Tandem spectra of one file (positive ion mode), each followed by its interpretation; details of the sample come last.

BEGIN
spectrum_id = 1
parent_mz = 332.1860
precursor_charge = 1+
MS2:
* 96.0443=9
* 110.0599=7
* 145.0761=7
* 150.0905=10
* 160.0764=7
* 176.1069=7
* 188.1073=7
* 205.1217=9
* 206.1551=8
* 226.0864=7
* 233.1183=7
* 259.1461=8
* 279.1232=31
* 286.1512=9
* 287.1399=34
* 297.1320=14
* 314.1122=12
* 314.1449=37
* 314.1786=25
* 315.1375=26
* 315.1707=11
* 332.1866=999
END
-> Fragments with one fitting formula: 145.0761 C9H9N2+, 110.0599 C6H8NO+, 96.0443 C5H6NO+. Elutes at 3.5 min.

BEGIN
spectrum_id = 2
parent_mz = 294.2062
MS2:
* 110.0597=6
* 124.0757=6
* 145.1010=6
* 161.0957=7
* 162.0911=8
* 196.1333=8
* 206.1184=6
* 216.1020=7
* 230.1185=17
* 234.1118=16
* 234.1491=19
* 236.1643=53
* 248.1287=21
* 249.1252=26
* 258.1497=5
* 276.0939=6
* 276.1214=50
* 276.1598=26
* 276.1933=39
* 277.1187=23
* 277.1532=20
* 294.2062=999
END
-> C17H28NO3+; most likely C17H27NO3 as [M+H]+. No structure assigned. Elutes at 3.5 min.

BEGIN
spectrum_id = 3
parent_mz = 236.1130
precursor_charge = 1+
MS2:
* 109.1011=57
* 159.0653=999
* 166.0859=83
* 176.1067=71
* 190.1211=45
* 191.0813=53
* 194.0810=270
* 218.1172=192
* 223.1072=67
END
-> [M+NH4]+ of C9H14O6, probably triacetin, CC(=O)OCC(COC(C)=O)OC(C)=O. A better scan would help confirm this. Estimated probability 0.76. Elutes at 3.5 min.
Assigned peaks: 159.0653 = C7H11O4+ (loss of C2H7NO2); 109.1011 = C8H13+
Chance of each structure for C9H14O6 [M+NH4]+: triacetin, CC(=O)OCC(COC(C)=O)OC(C)=O, p=76%; 1,1-diacetyloxypropan-2-yl acetate, CC(=O)OC(C)C(OC(C)=O)OC(C)=O, p=4%; not listed, p=20%

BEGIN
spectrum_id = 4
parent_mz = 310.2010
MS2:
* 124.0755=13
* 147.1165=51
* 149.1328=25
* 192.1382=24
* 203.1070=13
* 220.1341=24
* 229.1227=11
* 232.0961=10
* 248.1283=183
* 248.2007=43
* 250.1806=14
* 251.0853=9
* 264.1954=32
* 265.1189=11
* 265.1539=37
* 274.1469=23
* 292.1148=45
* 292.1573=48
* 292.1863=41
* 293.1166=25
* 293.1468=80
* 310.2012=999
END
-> Best ion formula, uncertain: C17H28NO4+. Another ion of the same compound would help confirm this. Estimated probability 0.73. Elutes at 3.5 min.
Assigned peaks: 310.2012 = C17H28NO4+ precursor; 264.1954 = C16H26NO2+ (loss of CH2O2); 250.1806 = C15H24NO2+ (loss of C2H4O2); 248.2007 = C16H26NO+ (loss of CH2O3); 248.1283 = C14H18NO3+ (loss of C3H10O); 229.1227 = C15H17O2+ (loss of C2H11NO2); 220.1341 = C13H18NO2+ (loss of C4H10O2); 192.1382 = C12H18NO+; 149.1328 = C11H17+; 147.1165 = C11H15+; 124.0755 = C7H10NO+

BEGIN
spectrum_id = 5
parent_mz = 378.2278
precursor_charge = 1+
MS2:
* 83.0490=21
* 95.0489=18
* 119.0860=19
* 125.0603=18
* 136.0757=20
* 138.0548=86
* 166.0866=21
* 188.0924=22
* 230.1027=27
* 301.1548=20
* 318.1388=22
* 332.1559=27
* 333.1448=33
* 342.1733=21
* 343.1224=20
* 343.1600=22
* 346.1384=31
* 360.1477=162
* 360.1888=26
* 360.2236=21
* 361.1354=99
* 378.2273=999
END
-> Fragments with one fitting formula: 166.0866 C9H12NO2+, 138.0548 C7H8NO2+, 136.0757 C8H10NO+, 125.0603 C7H9O2+, 119.0860 C9H11+, 83.0490 C5H7O+. Elutes at 3.6 min.

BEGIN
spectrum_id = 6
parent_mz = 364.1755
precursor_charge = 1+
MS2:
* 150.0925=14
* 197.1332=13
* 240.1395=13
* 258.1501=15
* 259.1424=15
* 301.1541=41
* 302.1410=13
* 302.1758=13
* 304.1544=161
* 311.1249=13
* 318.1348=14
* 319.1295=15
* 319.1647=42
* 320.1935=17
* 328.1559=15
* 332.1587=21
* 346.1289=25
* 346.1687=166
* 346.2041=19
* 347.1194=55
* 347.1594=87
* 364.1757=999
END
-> Best ion formula, uncertain: C19H26NO6+. Elutes at 3.6 min.

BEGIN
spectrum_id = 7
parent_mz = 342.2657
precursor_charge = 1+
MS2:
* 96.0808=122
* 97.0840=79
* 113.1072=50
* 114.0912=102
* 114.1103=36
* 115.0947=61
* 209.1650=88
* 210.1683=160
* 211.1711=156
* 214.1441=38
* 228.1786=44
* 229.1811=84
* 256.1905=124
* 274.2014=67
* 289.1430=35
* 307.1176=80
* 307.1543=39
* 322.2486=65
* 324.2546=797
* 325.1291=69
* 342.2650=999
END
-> Precursor loses H2O to 324.2546. Fragments with one fitting formula: 114.0912 C6H12NO+, 113.1072 C6H13N2+, 96.0808 C6H10N+. Elutes at 3.7 min.

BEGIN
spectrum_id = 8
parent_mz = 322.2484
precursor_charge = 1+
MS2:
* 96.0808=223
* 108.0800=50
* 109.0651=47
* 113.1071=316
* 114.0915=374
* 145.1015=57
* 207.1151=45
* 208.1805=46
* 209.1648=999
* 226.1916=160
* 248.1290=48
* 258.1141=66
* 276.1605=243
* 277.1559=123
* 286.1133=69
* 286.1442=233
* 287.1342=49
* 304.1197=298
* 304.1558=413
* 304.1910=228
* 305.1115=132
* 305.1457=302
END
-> Fragments with one fitting formula: 145.1015 C11H13+, 114.0915 C6H12NO+, 113.1071 C6H13N2+, 108.0800 C7H10N+, 96.0808 C6H10N+. Elutes at 3.7 min.

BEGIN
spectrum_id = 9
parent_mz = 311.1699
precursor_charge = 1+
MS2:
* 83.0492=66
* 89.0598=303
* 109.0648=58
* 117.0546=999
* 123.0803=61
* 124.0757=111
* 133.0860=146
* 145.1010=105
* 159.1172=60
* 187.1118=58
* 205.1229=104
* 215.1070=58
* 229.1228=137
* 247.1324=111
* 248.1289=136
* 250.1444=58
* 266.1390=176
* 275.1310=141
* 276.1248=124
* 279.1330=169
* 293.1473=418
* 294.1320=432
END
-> C13H27O8+; most likely C13H26O8 as [M+H]+. No structure assigned. Elutes at 3.8 min.

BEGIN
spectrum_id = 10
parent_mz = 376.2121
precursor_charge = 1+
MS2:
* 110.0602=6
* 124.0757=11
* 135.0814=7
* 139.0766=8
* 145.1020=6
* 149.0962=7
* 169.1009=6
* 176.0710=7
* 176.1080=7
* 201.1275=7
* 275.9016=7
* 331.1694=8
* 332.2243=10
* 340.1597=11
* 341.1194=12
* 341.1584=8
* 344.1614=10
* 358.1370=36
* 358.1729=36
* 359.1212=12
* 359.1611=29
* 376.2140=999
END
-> Fragments with one fitting formula: 169.1009 C13H13+, 149.0962 C10H13O+, 124.0757 C7H10NO+, 110.0602 C6H8NO+. Elutes at 3.8 min.

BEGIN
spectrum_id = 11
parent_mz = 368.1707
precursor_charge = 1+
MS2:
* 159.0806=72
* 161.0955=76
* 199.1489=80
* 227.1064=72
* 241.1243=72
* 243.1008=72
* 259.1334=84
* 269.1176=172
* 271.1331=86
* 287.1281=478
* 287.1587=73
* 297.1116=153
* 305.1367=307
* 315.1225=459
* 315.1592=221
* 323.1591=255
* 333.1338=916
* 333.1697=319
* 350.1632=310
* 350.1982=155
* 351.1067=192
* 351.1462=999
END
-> Precursor loses H2O + NH3 to 333.1338. Elutes at 3.8 min.

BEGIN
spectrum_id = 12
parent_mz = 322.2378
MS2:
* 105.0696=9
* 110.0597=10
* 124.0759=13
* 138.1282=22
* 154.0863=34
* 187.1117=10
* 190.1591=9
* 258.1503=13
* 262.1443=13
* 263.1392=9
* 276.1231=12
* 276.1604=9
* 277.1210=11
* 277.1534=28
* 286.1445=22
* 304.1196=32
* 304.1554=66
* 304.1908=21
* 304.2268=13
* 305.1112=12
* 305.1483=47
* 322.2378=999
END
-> Best ion formula, uncertain: C19H32NO3+. Elutes at 3.9 min.

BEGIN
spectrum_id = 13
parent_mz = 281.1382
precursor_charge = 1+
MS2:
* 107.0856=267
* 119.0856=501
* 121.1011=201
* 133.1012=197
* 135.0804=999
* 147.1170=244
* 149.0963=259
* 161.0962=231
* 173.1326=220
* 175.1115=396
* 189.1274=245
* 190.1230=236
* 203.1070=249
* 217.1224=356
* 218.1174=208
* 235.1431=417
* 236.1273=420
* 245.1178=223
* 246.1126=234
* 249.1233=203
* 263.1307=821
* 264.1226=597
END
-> Precursor loses CH2O2 + H2O to 217.1224, C5H8O4 to 149.0963, C6H10O4 to 135.0804, C6H10O5 to 119.0856. Fragments with one fitting formula: 173.1326 C13H17+, 149.0963 C10H13O+, 147.1170 C11H15+, 135.0804 C9H11O+, 133.1012 C10H13+, 121.1011 C9H13+, 119.0856 C9H11+, 107.0856 C8H11+. Elutes at 4.0 min.

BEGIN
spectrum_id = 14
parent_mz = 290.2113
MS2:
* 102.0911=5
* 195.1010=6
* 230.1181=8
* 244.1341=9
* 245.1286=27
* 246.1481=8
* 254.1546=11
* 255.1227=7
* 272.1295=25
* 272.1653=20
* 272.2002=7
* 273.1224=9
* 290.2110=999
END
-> Best ion formula, uncertain: C18H28NO2+. Elutes at 4.0 min.

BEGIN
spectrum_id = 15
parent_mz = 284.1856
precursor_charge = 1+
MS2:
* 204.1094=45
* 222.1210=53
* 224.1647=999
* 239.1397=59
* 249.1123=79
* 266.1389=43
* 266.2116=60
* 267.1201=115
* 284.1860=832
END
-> Best ion formula, uncertain: C15H26NO4+. Estimated probability 0.83. Elutes at 4.0 min.
Assigned peaks: 284.1860 = C15H26NO4+ precursor; 224.1647 = C13H22NO2+ (loss of C2H4O2)

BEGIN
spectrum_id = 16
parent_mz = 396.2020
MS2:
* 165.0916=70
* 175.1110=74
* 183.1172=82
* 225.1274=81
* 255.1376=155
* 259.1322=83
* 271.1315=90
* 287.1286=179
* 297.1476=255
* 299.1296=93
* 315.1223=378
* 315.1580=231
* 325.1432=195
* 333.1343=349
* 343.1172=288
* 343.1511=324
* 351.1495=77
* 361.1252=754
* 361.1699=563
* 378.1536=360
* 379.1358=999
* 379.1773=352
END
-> Best ion formula, uncertain: C20H30NO7+. This spectrum alone may not be enough to confirm it. Elutes at 4.1 min.

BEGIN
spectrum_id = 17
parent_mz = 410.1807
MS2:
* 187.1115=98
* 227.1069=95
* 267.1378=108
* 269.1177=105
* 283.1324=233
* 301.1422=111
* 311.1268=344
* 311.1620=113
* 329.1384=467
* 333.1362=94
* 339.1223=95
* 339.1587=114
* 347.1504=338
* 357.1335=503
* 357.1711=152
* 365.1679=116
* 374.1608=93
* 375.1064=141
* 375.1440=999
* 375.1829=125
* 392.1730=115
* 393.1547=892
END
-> Precursor loses NH3 to 393.1547, H2O + NH3 to 375.1440. Candidate ion formulas, none certain: C20H28NO8+ (74% of fragment height). Under C20H28NO8+: peaks explained: 393.1547 C20H25O8+, 375.1440 C20H23O7+, 374.1608 C20H24NO6+, 357.1335 C20H21O6+, 347.1504 C19H23O6+, 339.1223 C20H19O5+, 329.1384 C19H21O5+, 311.1268 C19H19O4+, 301.1422 C18H21O4+, 283.1324 C18H19O3+, 269.1177 C17H17O3+, 267.1378 C18H19O2+, 227.1069 C15H15O2+, 187.1115 C13H15O+. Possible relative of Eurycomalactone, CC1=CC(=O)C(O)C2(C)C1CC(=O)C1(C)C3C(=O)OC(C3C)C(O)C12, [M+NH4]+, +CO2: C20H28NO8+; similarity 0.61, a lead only. Elutes at 4.1 min.

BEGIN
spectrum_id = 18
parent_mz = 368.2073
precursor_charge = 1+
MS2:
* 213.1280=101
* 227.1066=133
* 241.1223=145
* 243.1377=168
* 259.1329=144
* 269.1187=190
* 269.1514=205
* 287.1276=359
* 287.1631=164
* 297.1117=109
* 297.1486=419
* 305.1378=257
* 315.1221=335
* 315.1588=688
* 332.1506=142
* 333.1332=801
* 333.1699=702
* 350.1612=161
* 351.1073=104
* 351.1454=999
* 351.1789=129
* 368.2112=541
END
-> Precursor loses H2O + NH3 to 333.1699. Elutes at 4.1 min.

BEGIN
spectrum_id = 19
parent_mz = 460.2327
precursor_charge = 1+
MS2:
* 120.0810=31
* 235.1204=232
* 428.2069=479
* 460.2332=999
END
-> Precursor loses CH4O to 428.2069. Candidate ion formulas, none certain: C25H34NO7+ (81% of fragment height). Under C25H34NO7+: assigned ions: 428.2069 C24H30NO6+, 120.0810 C8H10N+. Elutes at 4.2 min.

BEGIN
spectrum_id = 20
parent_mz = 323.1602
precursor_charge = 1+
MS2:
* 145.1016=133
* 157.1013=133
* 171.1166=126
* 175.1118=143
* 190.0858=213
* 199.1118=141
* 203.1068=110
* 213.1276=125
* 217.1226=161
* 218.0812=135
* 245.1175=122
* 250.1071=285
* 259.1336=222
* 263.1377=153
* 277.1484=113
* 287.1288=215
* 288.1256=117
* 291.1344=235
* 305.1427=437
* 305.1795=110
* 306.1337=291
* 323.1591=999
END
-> C16H23N2O5+; most likely C16H22N2O5 as [M+H]+. No structure assigned. A better scan would help confirm this. Estimated probability 0.72. Elutes at 4.3 min.
Assigned peaks: 323.1591 = C16H23N2O5+ precursor; 306.1337 = C16H20NO5+ (loss of NH3); 291.1344 = C15H19N2O4+ (loss of CH4O); 250.1071 = C13H16NO4+ (loss of C3H7NO); 245.1175 = C15H17O3+ (loss of CH6N2O2); 218.0812 = C12H12NO3+; 217.1226 = C14H17O2+; 213.1276 = C15H17O+; 203.1068 = C13H15O2+; 199.1118 = C14H15O+; 190.0858 = C11H12NO2+; 175.1118 = C12H15O+; 171.1166 = C13H15+; 157.1013 = C12H13+; 145.1016 = C11H13+

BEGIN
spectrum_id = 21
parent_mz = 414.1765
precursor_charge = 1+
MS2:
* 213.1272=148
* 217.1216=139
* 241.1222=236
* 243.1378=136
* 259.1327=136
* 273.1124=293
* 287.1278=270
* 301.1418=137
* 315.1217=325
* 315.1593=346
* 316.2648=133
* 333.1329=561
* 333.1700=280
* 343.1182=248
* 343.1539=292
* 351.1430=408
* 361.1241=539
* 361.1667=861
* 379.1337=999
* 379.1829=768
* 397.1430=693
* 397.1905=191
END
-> C19H28NO9+; most likely C19H24O9 as [M+NH4]+. No structure assigned. Elutes at 4.3 min.

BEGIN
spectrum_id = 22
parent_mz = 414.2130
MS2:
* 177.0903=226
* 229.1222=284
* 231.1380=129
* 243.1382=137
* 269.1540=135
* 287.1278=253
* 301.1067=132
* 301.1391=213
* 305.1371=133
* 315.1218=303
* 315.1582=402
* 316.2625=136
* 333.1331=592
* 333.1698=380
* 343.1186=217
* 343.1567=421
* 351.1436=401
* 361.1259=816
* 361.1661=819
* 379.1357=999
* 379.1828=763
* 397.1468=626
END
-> C20H32NO8+; most likely C20H28O8 as [M+NH4]+. No structure assigned. Estimated probability 0.93. Elutes at 4.3 min.
Assigned peaks: 361.1661 = C20H25O6+ (loss of 2 H2O + NH3); 351.1436 = C18H23O7+ (loss of C2H9NO); 333.1698 = C19H25O5+ (loss of CH7NO3); 333.1331 = C18H21O6+ (loss of C2H11NO2); 315.1582 = C19H23O4+ (loss of CH9NO4); 315.1218 = C18H19O5+ (loss of C2H13NO3); 305.1371 = C17H21O5+; 301.1067 = C17H17O5+; 287.1278 = C17H19O4+; 269.1540 = C18H21O2+; 231.1380 = C15H19O2+; 177.0903 = C11H13O2+

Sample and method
Source given for the study: environmental samples
Acquired on: Q Exactive
Preparation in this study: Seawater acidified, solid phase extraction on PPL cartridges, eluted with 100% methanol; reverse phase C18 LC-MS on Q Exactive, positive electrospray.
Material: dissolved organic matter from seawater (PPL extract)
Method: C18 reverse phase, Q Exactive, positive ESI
Extract: solid phase extraction (PPL), methanol
Project: Lab ETNP 2017 and 2018
Tags: DOM, marine metabolomes
